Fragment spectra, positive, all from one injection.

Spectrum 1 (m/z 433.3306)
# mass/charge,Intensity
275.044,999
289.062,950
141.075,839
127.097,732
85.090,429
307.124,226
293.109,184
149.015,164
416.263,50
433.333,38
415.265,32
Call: Composition C27H45O4+; not identified further. This scan alone may not settle the call. Much of the strong signal is not assigned to this ion. RT 14.7 min.

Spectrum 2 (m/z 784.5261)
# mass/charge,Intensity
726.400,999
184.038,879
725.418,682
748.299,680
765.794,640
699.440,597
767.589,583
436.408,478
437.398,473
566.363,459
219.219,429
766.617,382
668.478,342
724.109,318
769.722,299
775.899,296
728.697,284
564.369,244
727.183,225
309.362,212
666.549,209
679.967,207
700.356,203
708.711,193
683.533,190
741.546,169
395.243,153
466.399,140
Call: Best ion formula, uncertain: C48H70N3O6+. This ion alone may not settle the call. RT 14.6 min.

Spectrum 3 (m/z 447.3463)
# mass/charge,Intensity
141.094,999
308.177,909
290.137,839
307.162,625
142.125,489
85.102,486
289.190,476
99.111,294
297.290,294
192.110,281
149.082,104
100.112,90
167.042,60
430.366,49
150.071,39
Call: Best ion formula, uncertain: C28H47O4+. This scan alone may not settle the call. Much of the strong signal is not assigned to this ion. RT 14.8 min.

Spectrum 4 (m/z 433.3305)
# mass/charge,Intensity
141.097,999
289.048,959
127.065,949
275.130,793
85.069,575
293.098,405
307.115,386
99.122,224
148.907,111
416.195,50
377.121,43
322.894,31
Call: Best ion formula, uncertain: C27H45O4+. This scan alone may not settle the call. Much of the strong signal is not assigned to this ion. RT 14.3 min.

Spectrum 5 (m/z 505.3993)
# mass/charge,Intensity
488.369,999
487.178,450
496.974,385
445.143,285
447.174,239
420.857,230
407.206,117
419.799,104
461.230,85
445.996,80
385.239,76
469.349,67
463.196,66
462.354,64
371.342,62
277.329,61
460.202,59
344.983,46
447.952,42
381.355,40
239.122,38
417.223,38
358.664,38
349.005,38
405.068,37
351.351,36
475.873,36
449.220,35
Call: Best ion formula, uncertain: C30H53N2O4+. RT 14.8 min.

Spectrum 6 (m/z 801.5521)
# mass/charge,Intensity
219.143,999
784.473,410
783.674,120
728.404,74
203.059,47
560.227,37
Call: Best ion formula, uncertain: C48H73N4O6+. This ion alone may not settle the call. RT 14.8 min.

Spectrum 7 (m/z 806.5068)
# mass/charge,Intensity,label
806.509,999,C48H69N3NaO6+ (precursor)
370.174,286,C18H25N3NaO4+
588.341,194,C33H47N3NaO5+
152.007,82,C3H3N3NaO3+
219.175,61,C15H23O+
241.157,59,C15H22NaO+
589.345,31,
371.177,22,
Call: Tentatively CC(C)Cc1cc(Cn2c(=O)n(Cc3cc(CC(C)C)c(O)c(C(C)(C)C)c3)c(=O)n(Cc3cc(CC(C)C)c(O)c(C(C)(C)C)c3)c2=O)cc(C(C)(C)C)c1O or a related isomer (C48H69N3O6, [M+Na]+). Confidence 0.51. RT 14.4 min.
Possible structures for C48H69N3O6 [M+Na]+ (probability): 0.30 Irganox 3114, CC(C)(C)c1cc(Cn2c(=O)n(Cc3cc(C(C)(C)C)c(O)c(C(C)(C)C)c3)c(=O)n(Cc3cc(C(C)(C)C)c(O)c(C(C)(C)C)c3)c2=O)cc(C(C)(C)C)c1O; 0.03 CC(C)Cc1cc(Cn2c(=O)n(Cc3cc(CC(C)C)c(O)c(C(C)(C)C)c3)c(=O)n(Cc3cc(CC(C)C)c(O)c(C(C)(C)C)c3)c2=O)cc(C(C)(C)C)c1O; 0.67 not listed

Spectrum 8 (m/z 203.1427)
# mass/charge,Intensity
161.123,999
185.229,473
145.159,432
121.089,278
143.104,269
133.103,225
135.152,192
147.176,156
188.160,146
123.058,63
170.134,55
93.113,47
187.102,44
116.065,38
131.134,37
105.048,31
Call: Best ion formula, uncertain: C14H19O+. This scan alone may not settle the call. Much of the strong signal is not assigned to this ion. RT 14.4 min.

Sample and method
Organism or sample type: Homo sapiens
Instrument: LTQ Velos ETD
Clinical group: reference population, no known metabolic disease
Material: cerebrospinal fluid
Method: LC-MS/MS lipidomics, positive mode
Dataset: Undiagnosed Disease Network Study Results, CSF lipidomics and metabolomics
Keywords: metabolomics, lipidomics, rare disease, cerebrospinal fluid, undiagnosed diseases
